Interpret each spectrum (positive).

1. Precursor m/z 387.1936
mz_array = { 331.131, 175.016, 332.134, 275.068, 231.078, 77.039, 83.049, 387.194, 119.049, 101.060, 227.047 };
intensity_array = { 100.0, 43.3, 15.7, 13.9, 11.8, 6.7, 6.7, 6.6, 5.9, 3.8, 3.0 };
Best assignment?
Ion formula probably C21H27N2O5+. This scan alone may not settle the call. It comes off at 13.8 min.

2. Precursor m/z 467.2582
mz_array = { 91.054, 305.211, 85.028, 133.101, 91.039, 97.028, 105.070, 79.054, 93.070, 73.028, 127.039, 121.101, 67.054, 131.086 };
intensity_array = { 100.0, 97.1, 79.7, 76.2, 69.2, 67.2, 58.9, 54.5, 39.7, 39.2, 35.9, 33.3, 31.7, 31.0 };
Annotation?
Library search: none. Candidate ion formulas, none certain: C32H35O3+ (96% of fragment height); C24H39N2O5S+ (100% of fragment height). The first would be C32H34O3 as [M+H]+. If C32H35O3+: assigned ions: 133.101 C10H13+, 131.086 C10H11+, 127.039 C6H7O3+, 121.101 C9H13+, 105.070 C8H9+, 97.028 C5H5O2+, 93.070 C7H9+, 91.054 C7H7+, 91.039 C3H7O3+, 85.028 C4H5O2+, 79.054 C6H7+, 73.028 C3H5O2+, 67.054 C5H7+. It comes off at 13.5 min.

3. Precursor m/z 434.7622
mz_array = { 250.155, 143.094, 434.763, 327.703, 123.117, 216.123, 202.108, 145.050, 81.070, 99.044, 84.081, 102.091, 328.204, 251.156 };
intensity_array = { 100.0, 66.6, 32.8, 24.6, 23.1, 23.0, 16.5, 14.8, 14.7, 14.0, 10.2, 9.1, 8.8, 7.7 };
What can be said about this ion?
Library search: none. No confident formula. Fragments with one fitting formula: 123.117 C9H15+, 102.091 C5H12NO+, 99.044 C5H7O2+, 84.081 C5H10N+, 81.070 C6H9+. It comes off at 11.7 min.

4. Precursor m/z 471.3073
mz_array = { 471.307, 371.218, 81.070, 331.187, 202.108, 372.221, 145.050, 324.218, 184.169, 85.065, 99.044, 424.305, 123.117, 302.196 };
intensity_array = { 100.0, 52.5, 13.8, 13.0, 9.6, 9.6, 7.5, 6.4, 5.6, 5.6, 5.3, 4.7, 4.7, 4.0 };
label = ["precursor", "C18H31N2O6+", "C6H9+", "C15H27N2O6+", "C9H16NO4+", "", "C6H9O4+", "C18H30NO4+", "C11H22NO+", "C5H9O+", "C5H7O2+", "", "C9H15+", "C15H28NO5+"]
Annotation?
Ion formula probably C24H43N2O7+. This scan alone may not settle the call. Estimated probability 0.75. It comes off at 11.3 min.

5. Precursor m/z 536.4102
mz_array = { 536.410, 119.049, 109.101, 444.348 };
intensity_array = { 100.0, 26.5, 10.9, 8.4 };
label = ["precursor", "C8H7O+", "C8H13+", "C28H46NO3+ loss of C7H8"]
Which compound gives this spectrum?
Ion formula probably C35H54NO3+. Estimated probability 0.79. It comes off at 15.2 min.

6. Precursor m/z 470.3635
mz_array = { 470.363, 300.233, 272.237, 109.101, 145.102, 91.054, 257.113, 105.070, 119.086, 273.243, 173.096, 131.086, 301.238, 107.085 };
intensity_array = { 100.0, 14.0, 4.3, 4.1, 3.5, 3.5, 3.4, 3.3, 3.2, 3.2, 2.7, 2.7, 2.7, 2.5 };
label = ["precursor", "C20H30NO+", "C19H30N+", "C8H13+", "C11H13+", "C7H7+", "", "C8H9+", "C9H11+", "C16H33O3+", "C12H13O+", "C10H11+", "", "C8H11+"]
Best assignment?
The ion is C30H48NO3+. This scan alone may not settle the call. Estimated probability 0.96. It comes off at 13.1 min.

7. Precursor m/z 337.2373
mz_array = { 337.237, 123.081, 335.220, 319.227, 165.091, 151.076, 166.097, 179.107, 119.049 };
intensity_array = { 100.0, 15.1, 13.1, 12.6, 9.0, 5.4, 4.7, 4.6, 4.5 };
label = ["precursor", "C8H11O+", "", "C20H31O3+ loss of H2O", "C10H13O2+", "C9H11O2+", "", "C11H15O2+", "C8H7O+"]
Annotation?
Likely formula C20H32O4 ([M+H]+, ion C20H33O4+). Estimated probability 0.87. It comes off at 14.6 min.

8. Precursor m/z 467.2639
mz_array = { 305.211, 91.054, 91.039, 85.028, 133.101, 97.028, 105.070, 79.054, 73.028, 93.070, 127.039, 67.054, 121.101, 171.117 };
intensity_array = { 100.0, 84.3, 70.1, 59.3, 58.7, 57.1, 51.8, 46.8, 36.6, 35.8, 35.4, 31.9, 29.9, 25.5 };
label = ["C19H29O3+", "C7H7+", "C3H7O3+", "C4H5O2+", "C10H13+", "C5H5O2+", "C8H9+", "C6H7+", "C3H5O2+", "C7H9+", "C6H7O3+", "C5H7+", "C9H13+", "C13H15+"]
What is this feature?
Probably MGMG 16:4, C25H40O9, as [M+H-H2O]+. Estimated probability 0.79. It comes off at 13.4 min.

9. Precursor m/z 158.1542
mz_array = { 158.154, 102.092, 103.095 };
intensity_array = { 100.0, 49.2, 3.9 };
label = ["precursor", "C5H12NO+ loss of C4H8", ""]
Identity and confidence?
Ion formula probably C9H20NO+. Estimated probability 0.59. It comes off at 12.1 min.

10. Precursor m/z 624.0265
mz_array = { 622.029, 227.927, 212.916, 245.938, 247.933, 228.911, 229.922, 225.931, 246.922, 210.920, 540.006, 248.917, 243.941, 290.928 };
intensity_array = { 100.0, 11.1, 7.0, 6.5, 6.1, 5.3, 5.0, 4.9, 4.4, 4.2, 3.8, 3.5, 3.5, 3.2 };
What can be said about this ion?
Reads as inorganic or metal-containing ion. Estimated probability 0.80. It comes off at 3.2 min.

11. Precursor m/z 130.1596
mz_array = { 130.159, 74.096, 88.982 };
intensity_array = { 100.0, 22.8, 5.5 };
label = ["precursor", "C4H12N+ loss of C4H8", ""]
Identity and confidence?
The ion is C8H20N+. Likely class: Organonitrogen compounds. Estimated probability 0.94. It comes off at 5.4 min.

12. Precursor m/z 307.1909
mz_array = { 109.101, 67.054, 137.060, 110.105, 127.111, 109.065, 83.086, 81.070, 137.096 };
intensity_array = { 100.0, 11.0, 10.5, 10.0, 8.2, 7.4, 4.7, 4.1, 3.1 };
label = ["C8H13+", "C5H7+", "C8H9O2+", "", "C8H15O+", "C7H9O+", "C6H11+", "C6H9+", ""]
What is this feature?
Likely formula C18H26O4 ([M+H]+, ion C18H27O4+). Estimated probability 0.70. It comes off at 10.8 min.

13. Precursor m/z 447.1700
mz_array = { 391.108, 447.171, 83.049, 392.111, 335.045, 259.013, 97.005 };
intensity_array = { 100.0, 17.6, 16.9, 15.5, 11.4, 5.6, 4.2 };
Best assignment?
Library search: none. Candidate ion formulas, none certain: C20H33O7P2+ (85% of fragment height); C29H23N2O3+ (77% of fragment height). Precursor loses C4H8 to 391.108. It comes off at 14.3 min.

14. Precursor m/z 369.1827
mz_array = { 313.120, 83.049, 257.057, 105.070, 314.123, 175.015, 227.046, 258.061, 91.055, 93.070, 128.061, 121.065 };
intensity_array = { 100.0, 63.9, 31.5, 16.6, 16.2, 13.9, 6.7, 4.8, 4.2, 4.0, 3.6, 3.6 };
label = ["C17H17N2O4+ loss of C4H8", "C5H7O+", "", "C8H9+", "", "", "C12H7N2O3+", "", "C7H7+", "", "", ""]
What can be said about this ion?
Ion formula probably C21H25N2O4+. Estimated probability 0.73. It comes off at 15.0 min.

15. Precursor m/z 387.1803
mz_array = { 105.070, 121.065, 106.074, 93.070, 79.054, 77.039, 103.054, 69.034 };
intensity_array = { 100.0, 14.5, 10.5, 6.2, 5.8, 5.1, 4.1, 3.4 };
label = ["C8H9+", "C8H9O+", "", "C7H9+", "C6H7+", "C6H5+", "C8H7+", ""]
Annotation?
Tentatively Cc1ccc(C2OC3COC(c4ccc(C)cc4)OC3C(C(O)CO)O2)cc1 (C22H26O6, [M+H]+). Estimated probability 0.51. It comes off at 12.9 min.
Candidates for C22H26O6 [M+H]+, with the chance of each: Cc1ccc(C2OC3COC(c4ccc(C)cc4)OC3C(C(O)CO)O2)cc1 0.51; Cc1ccc(C2OCC(C3OC(c4ccc(C)cc4)OC3C(O)CO)O2)cc1 0.05; Cc1ccc(C2OCC(C(O)C(O)C3COC(c4ccc(C)cc4)O3)O2)cc1 0.04; something else 0.40

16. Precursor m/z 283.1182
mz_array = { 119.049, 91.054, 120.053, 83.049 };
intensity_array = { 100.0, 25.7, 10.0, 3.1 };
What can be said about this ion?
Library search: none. Candidate ion formulas, none certain: C14H19O6+ (83% of fragment height). The first would be C14H18O6 as [M+H]+. If C14H19O6+: assigned ions: 119.049 C8H7O+, 91.054 C7H7+. It comes off at 12.4 min.

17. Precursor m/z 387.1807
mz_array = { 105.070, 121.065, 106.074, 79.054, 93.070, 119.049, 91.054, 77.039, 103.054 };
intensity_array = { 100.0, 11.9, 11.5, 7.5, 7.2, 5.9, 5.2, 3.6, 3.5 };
label = ["C8H9+", "C8H9O+", "", "C6H7+", "C7H9+", "C8H7O+", "C7H7+", "", ""]
Best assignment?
Tentatively Cc1ccc(C2OC3COC(c4ccc(C)cc4)OC3C(C(O)CO)O2)cc1 (C22H26O6, [M+H]+). Estimated probability 0.51. It comes off at 12.4 min.
Candidates for C22H26O6 [M+H]+, with the chance of each: Cc1ccc(C2OC3COC(c4ccc(C)cc4)OC3C(C(O)CO)O2)cc1 0.51; Cc1ccc(C2OCC(C3OC(c4ccc(C)cc4)OC3C(O)CO)O2)cc1 0.05; Cc1ccc(C2OCC(C(O)C(O)C3COC(c4ccc(C)cc4)O3)O2)cc1 0.04; something else 0.40

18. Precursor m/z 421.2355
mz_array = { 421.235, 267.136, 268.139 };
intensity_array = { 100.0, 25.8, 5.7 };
label = ["precursor", "C16H20NaO2+", ""]
Which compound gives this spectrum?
Likely formula C25H34O4 ([M+Na]+, ion C25H34NaO4+). Estimated probability 0.71. It comes off at 14.8 min.

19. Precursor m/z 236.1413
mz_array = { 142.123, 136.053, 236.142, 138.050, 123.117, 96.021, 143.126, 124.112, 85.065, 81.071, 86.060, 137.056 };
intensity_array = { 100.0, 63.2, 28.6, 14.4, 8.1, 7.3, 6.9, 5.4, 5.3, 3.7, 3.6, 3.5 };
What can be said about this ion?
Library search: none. Candidate ion formulas, none certain: C10H23NO3P+ (80% of fragment height). Fragments with one fitting formula: 142.123 C8H16NO+, 124.112 C8H14N+. It comes off at 10.7 min.

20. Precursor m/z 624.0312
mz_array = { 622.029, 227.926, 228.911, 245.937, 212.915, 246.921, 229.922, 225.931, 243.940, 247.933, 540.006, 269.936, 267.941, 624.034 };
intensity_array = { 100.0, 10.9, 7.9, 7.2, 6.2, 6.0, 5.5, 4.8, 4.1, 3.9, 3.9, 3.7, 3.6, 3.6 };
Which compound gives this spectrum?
Reads as inorganic or metal-containing ion. Estimated probability 0.80. It comes off at 5.3 min.

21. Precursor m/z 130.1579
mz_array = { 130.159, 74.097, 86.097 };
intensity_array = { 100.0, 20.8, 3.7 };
label = ["precursor", "C4H12N+ loss of C4H8", "C5H12N+ loss of C3H8"]
Best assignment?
The ion is C8H20N+. Likely class: Organonitrogen compounds. Estimated probability 0.92. It comes off at 5.4 min.

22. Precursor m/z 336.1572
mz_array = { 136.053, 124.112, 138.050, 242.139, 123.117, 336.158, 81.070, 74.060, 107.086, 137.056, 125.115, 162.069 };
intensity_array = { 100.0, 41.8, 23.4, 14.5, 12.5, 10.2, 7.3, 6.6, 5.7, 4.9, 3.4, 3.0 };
label = ["C5H11ClNO+", "C8H14N+", "", "C12H20NO4+ loss of C3H7ClO", "C9H15+", "precursor", "C6H9+", "C3H8NO+", "C8H11+", "", "", ""]
Identity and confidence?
Ion formula probably C15H27ClNO5+. Estimated probability 0.50. It comes off at 13.4 min.
Candidates for C15H26ClNO5 [M+H]+, with the chance of each: CC1(C)CC(OC(=O)CCC(=O)O)CC(C)(C)N1OCCCl (in silico) 0.15; something else 0.85

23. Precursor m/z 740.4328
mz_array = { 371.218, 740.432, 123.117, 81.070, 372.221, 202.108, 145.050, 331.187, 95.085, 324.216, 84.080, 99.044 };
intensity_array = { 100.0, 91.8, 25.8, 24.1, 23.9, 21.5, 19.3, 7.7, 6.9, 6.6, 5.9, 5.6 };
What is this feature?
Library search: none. No confident formula. Fragments with one fitting formula: 145.050 C6H9O4+, 123.117 C9H15+, 95.085 C7H11+, 84.080 C5H10N+, 81.070 C6H9+. It comes off at 14.9 min.

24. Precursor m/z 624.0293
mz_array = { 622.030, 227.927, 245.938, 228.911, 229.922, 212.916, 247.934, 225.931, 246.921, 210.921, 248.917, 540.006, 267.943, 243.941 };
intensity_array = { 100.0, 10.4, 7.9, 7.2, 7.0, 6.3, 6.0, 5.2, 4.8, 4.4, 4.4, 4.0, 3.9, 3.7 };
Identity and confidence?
Reads as inorganic or metal-containing ion. Estimated probability 0.80. It comes off at 4.7 min.

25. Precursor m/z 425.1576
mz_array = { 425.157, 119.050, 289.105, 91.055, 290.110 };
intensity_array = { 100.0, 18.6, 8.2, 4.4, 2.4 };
label = ["precursor", "C8H7O+", "C14H18NaO5+", "C7H7+", ""]
Best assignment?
Likely formula C22H26O7 ([M+Na]+, ion C22H26NaO7+). Likely class: Benzene and substituted derivatives. Estimated probability 0.85. It comes off at 12.7 min.

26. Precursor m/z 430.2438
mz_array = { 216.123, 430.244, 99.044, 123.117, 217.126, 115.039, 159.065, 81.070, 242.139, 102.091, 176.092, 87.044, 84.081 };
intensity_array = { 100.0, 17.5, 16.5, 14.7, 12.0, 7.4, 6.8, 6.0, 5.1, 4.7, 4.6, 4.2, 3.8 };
label = ["C10H18NO4+", "precursor", "C5H7O2+", "C9H15+", "", "C5H7O3+ from *C(=O)CCC(=O)OC", "C7H11O4+ from *CCOC(=O)CCC(=O)OC", "C6H9+", "C12H20NO4+", "C5H12NO+", "C7H14NO4+", "C4H7O2+ from *CCC(=O)OC", ""]
Annotation?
[M+H]+ of C21H35NO8, probably COC(=O)CCC(=O)OCCN1C(C)(C)CC(OC(=O)CCC(=O)OC)CC1(C)C. Likely class: Carboxylic acids and derivatives. Estimated probability 0.78. It comes off at 8.7 min.
Candidates for C21H35NO8 [M+H]+, with the chance of each: COC(=O)CCC(=O)OCCN1C(C)(C)CC(OC(=O)CCC(=O)OC)CC1(C)C 0.78; something else 0.22

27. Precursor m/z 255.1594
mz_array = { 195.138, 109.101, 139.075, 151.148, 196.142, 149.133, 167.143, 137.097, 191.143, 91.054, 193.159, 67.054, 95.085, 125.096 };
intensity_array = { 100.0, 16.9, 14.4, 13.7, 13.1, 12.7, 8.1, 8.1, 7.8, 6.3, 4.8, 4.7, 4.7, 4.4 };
label = ["C12H19O2+ loss of C2H4O2", "C8H13+", "C8H11O2+", "C11H19+", "", "C11H17+", "C11H19O+ loss of C3H4O3", "C9H13O+", "C13H19O+ loss of CH2O2 + H2O", "C7H7+", "C13H21O+ loss of CH2O3", "C5H7+", "C7H11+", "C8H13O+"]
What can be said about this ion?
Likely formula C14H22O4 ([M+H]+, ion C14H23O4+). Estimated probability 0.89. It comes off at 12.2 min.

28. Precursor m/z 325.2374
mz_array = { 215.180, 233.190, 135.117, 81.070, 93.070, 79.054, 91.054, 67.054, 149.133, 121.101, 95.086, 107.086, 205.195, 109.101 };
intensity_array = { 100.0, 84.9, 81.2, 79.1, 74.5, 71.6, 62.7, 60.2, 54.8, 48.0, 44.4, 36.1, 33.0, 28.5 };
label = ["C16H23+", "C16H25O+ loss of C3H8O3", "C10H15+", "C6H9+", "C7H9+", "C6H7+", "C7H7+", "C5H7+", "C11H17+", "C9H13+", "C7H11+", "C8H11+", "C15H25+", "C8H13+"]
What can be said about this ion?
Probably MG 16:3, C19H32O4, as [M+H]+. Estimated probability 0.87. It comes off at 14.0 min.

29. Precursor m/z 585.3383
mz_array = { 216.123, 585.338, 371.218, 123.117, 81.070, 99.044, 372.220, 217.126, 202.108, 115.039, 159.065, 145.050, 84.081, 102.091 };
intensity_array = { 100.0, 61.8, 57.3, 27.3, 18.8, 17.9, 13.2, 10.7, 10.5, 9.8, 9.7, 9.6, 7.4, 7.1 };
label = ["C10H18NO4+", "precursor", "C18H31N2O6+", "C9H15+", "C6H9+", "C5H7O2+", "", "", "C9H16NO4+", "C5H7O3+", "C7H11O4+", "C6H9O4+", "C5H10N+", "C5H12NO+"]
Annotation?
Ion formula probably C29H49N2O10+. Estimated probability 0.58. It comes off at 12.6 min.

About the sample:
Species: Pseudo-nitzschia multistriata
Acquired on: Bruker Daltonics maXis series
Preparation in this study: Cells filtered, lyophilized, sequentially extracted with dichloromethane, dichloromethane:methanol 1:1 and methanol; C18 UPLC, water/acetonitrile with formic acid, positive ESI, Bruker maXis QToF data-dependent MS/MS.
Material: cell pellet endo-metabolites
Medium: artificial sea water
Data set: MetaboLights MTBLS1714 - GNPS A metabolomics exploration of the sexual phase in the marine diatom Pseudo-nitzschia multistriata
Tags: GNPS Metabolomics MetaboLights
